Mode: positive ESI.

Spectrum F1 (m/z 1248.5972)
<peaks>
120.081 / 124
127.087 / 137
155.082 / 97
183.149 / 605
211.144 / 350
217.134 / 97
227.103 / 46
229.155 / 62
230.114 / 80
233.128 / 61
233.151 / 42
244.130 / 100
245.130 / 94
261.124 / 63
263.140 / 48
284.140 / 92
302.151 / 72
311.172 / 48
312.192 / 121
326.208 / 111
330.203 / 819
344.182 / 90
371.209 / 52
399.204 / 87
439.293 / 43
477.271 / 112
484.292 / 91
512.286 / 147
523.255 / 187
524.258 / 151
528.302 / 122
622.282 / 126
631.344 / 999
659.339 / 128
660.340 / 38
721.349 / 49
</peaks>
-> Best ion formula, uncertain: C60H86N11O16S+. It comes off at 263 s.
Fragment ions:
- 233.151 = C11H17N6+
- 229.155 = C11H21N2O3+
- 217.134 = C13H17N2O+
- 183.149 = C10H19N2O+
- 155.082 = C7H11N2O2+
- 127.087 = C6H11N2O+
- 120.081 = C8H10N+

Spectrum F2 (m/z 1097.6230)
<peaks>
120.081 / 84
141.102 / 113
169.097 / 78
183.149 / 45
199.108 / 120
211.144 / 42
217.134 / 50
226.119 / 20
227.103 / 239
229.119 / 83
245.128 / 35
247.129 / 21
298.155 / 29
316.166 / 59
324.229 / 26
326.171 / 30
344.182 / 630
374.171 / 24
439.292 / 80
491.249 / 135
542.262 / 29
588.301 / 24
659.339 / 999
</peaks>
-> Best ion formula, uncertain: C49H85N12O16+. This ion alone may not settle the call. It comes off at 264 s.
Fragment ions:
- 316.166 = C17H22N3O3+
- 229.119 = C10H17N2O4+
- 227.103 = C10H15N2O4+
- 217.134 = C13H17N2O+
- 211.144 = C11H19N2O2+
- 199.108 = C9H15N2O3+
- 183.149 = C10H19N2O+
- 169.097 = C8H13N2O2+
- 141.102 = C7H13N2O+
- 120.081 = C8H10N+

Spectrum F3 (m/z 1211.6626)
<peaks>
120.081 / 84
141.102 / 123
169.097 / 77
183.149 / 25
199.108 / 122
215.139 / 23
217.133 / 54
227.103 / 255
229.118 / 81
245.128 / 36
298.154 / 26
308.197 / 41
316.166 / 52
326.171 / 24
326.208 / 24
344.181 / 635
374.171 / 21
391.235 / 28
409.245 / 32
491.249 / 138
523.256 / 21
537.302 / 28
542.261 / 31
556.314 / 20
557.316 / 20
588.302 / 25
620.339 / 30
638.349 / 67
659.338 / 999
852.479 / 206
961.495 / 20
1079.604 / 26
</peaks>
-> Small ions: 169.097 C8H13N2O2+, 141.102 C7H13N2O+, 120.081 C8H10N+. It comes off at 264 s.

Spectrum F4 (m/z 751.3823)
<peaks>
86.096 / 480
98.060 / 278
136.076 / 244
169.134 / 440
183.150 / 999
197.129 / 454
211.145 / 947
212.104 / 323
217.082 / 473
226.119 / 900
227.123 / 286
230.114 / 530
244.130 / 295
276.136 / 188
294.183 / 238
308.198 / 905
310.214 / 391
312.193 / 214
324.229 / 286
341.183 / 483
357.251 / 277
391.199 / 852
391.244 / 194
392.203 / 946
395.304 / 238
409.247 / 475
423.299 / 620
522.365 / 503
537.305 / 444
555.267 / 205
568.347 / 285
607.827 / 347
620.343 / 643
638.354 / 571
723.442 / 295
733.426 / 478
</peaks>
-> Small ions: 169.134 C9H17N2O+, 136.076 C8H10NO+, 98.060 C5H8NO+, 86.096 C5H12N+. It comes off at 264 s.

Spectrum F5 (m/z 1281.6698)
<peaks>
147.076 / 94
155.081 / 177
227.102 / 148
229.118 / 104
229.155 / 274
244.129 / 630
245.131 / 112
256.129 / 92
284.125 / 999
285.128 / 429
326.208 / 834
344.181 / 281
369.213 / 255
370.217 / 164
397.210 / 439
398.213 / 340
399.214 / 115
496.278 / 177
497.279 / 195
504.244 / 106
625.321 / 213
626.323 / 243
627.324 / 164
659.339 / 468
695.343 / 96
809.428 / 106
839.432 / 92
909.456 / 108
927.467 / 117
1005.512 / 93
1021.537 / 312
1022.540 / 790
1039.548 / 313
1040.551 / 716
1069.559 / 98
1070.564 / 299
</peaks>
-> Small ions: 155.081 C7H11N2O2+, 147.076 C5H11N2O3+. It comes off at 264 s.

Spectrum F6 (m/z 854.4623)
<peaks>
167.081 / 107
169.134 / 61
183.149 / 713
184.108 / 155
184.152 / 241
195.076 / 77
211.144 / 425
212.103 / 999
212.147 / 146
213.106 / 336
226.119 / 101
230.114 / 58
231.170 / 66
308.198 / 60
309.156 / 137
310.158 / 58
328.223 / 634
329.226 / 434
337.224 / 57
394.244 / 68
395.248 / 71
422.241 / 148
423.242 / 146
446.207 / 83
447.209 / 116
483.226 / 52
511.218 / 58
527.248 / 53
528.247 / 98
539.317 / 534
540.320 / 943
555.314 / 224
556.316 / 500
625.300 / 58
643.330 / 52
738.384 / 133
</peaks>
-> Best ion formula, uncertain: C38H64N9O13+. A better scan would help confirm this. It comes off at 265 s.
Fragment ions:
- 511.218 = C25H35O11+
- 483.226 = C13H35N6O13+
- 423.242 = C29H31N2O+
- 395.248 = C28H31N2+
- 337.224 = C17H29N4O3+
- 328.223 = C16H30N3O4+
- 231.170 = C11H23N2O3+
- 226.119 = C10H16N3O3+
- 212.103 = C9H14N3O3+
- 211.144 = C11H19N2O2+
- 195.076 = C9H11N2O3+
- 184.108 = C8H14N3O2+
- 183.149 = C10H19N2O+
- 169.134 = C9H17N2O+
- 167.081 = C8H11N2O2+

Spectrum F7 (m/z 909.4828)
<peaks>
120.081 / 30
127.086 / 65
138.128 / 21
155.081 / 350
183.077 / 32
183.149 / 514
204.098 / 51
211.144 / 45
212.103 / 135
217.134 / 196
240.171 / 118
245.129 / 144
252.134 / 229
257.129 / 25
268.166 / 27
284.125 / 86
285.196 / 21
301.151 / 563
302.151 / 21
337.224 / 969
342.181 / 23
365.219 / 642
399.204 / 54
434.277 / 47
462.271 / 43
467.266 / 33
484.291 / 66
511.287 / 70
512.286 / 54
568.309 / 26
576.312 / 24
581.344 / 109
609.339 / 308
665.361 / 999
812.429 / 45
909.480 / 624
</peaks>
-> Small ions: 155.081 C7H11N2O2+, 127.086 C6H11N2O+. It comes off at 265 s.

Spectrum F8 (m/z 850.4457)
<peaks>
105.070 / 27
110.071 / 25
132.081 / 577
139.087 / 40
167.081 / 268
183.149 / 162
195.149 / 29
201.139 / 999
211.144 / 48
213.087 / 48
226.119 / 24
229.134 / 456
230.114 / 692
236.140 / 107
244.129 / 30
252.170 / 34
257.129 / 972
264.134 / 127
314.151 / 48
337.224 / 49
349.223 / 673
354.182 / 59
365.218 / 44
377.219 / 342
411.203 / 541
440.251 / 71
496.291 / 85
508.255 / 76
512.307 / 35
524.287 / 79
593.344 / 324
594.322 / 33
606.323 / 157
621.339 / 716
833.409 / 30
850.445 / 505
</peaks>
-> Best ion formula, uncertain: C42H60N9O10+. It comes off at 265 s.
Fragment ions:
- 850.445 = C42H60N9O10+ precursor
- 354.182 = C20H24N3O3+
- 337.224 = C17H29N4O3+
- 264.134 = C13H18N3O3+
- 257.129 = C15H17N2O2+
- 236.140 = C12H18N3O2+
- 230.114 = C9H16N3O4+
- 229.134 = C14H17N2O+
- 213.087 = C9H13N2O4+
- 211.144 = C11H19N2O2+
- 201.139 = C13H17N2+
- 183.149 = C10H19N2O+
- 167.081 = C8H11N2O2+
- 132.081 = C9H10N+

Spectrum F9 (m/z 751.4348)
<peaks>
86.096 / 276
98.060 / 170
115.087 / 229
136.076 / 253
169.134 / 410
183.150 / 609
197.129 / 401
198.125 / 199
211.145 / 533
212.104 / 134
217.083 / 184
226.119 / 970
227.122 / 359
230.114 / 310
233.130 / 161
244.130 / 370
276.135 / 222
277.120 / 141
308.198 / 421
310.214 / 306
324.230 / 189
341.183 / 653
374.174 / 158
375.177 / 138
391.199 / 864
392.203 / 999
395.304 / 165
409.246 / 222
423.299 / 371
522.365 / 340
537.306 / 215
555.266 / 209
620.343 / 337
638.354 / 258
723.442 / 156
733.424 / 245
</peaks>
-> C35H59N8O10+; most likely C35H58N8O10 as [M+H]+. No structure assigned. A better scan would help confirm this. It comes off at 265 s.
Fragment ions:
- 733.424 = C35H57N8O9+ (H2O lost)
- 723.442 = C34H59N8O9+ (CO lost)
- 638.354 = C34H48N5O7+
- 555.266 = C25H39N4O10+
- 537.306 = C29H45O9+
- 409.246 = C21H29N8O+
- 391.199 = C20H23N8O+
- 277.120 = C15H13N6+
- 276.135 = C16H20O4+•
- 226.119 = C10H16N3O3+
- 212.104 = C9H14N3O3+
- 211.145 = C11H19N2O2+
- 197.129 = C10H17N2O2+
- 183.150 = C10H19N2O+
- 169.134 = C9H17N2O+
- 136.076 = C8H10NO+
- 115.087 = C5H11N2O+
- 98.060 = C5H8NO+
- 86.096 = C5H12N+

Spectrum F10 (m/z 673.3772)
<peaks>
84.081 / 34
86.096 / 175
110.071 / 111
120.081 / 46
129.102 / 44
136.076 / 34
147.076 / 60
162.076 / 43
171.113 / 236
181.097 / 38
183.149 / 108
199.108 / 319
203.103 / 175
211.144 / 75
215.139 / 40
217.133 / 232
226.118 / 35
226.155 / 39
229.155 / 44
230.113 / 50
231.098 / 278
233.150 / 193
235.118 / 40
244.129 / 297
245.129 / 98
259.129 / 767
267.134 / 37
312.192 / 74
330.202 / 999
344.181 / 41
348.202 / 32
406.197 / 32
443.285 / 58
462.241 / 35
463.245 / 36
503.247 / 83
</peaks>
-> Tentative formulas, best first: C30H53N6O11+ 0.20. Small ions: 171.113 C8H15N2O2+, 147.076 C5H11N2O3+, 110.071 C5H8N3+, 86.096 C5H12N+. It comes off at 265 s.

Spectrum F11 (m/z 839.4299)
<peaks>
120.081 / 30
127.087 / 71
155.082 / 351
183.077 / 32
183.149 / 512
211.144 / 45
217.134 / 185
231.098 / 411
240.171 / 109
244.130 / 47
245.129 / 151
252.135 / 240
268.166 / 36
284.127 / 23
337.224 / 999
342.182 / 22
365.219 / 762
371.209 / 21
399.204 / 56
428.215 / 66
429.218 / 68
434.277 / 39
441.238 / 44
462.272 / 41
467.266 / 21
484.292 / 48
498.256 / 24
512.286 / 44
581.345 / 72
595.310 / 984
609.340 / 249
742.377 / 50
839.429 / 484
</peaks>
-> Best ion formula, uncertain: C41H59N8O11+. It comes off at 266 s.
Fragment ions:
- 839.429 = C41H59N8O11+ precursor
- 742.377 = C36H52N7O10+ (C5H7NO lost)
- 337.224 = C17H29N4O3+
- 252.135 = C12H18N3O3+
- 245.129 = C14H17N2O2+
- 240.171 = C12H22N3O2+
- 217.134 = C13H17N2O+
- 211.144 = C11H19N2O2+
- 183.149 = C10H19N2O+
- 155.082 = C7H11N2O2+
- 127.087 = C6H11N2O+
Ranked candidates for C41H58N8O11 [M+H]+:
- CCC(C)C(NC(=O)C1CCCN1C(=O)CNC(=O)C1CCCN1C(=O)C(Cc1ccccc1)NC(=O)C1CCCN1)C(=O)N1CCCC1C(=O)NC(CC(=O)O)C(=O)O (in silico), p=0.13
- not listed, p=0.87

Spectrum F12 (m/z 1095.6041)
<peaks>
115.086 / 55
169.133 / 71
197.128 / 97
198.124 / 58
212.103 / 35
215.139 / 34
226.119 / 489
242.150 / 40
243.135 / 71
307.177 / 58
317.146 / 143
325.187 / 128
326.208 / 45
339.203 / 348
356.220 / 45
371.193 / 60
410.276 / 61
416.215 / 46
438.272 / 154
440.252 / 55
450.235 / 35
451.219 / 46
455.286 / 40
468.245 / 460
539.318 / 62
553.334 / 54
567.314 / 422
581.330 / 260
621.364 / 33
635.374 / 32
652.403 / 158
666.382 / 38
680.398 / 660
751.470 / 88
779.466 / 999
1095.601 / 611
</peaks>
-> Small ions: 169.133 C9H17N2O+, 115.086 C5H11N2O+. It comes off at 266 s.

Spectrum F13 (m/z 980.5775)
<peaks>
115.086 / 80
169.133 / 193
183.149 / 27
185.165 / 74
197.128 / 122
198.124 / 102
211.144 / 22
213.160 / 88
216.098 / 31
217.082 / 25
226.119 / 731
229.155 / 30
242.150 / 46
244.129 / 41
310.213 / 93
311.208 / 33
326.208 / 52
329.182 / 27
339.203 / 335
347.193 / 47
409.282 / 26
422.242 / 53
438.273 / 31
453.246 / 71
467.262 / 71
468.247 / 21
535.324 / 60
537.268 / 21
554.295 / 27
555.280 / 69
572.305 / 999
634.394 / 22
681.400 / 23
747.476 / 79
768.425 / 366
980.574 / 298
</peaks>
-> Small ions: 169.133 C9H17N2O+, 115.086 C5H11N2O+. It comes off at 266 s.

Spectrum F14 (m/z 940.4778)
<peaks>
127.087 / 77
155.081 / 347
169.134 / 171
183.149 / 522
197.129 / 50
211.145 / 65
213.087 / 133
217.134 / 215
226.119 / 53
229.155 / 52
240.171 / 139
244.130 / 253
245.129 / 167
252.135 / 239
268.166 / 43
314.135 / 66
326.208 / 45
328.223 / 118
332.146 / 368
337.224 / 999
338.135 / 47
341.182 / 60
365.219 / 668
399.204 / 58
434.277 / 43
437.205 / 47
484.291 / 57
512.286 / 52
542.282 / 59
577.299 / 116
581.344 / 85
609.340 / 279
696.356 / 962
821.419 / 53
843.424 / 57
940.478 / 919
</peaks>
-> Small ions: 169.134 C9H17N2O+, 155.081 C7H11N2O2+, 127.087 C6H11N2O+. It comes off at 267 s.

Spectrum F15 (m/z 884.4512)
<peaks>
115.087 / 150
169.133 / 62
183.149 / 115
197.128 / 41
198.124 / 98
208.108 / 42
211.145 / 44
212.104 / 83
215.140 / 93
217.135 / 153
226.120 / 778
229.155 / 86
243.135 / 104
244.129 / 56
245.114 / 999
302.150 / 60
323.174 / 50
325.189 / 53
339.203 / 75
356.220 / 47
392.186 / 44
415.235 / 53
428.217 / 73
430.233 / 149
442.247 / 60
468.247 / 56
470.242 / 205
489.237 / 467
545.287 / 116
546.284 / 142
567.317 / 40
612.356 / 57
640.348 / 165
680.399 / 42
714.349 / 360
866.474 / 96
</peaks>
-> Best ion formula, uncertain: C42H62N9O12+. This ion alone may not settle the call. It comes off at 267 s.
Fragment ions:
- 442.247 = C24H28N9+
- 430.233 = C23H32N3O5+
- 428.217 = C23H30N3O5+
- 356.220 = C18H26N7O+
- 325.189 = C16H21N8+
- 302.150 = C16H20N3O3+
- 244.129 = C10H18N3O4+
- 229.155 = C11H21N2O3+
- 226.120 = C10H16N3O3+
- 215.140 = C10H19N2O3+
- 212.104 = C9H14N3O3+
- 211.145 = C11H19N2O2+
- 208.108 = C10H14N3O2+
- 198.124 = C9H16N3O2+
- 197.128 = C10H17N2O2+
- 183.149 = C10H19N2O+
- 169.133 = C9H17N2O+
- 115.087 = C5H11N2O+

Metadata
Organism or sample type: Escherichia coli
Instrument: Orbitrap ID-X
Preparation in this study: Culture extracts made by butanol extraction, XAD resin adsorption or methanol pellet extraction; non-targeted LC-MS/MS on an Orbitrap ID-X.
Extract: XAD resin
Medium: LB
Method: Orbitrap ID-X LC-MS/MS
Dataset: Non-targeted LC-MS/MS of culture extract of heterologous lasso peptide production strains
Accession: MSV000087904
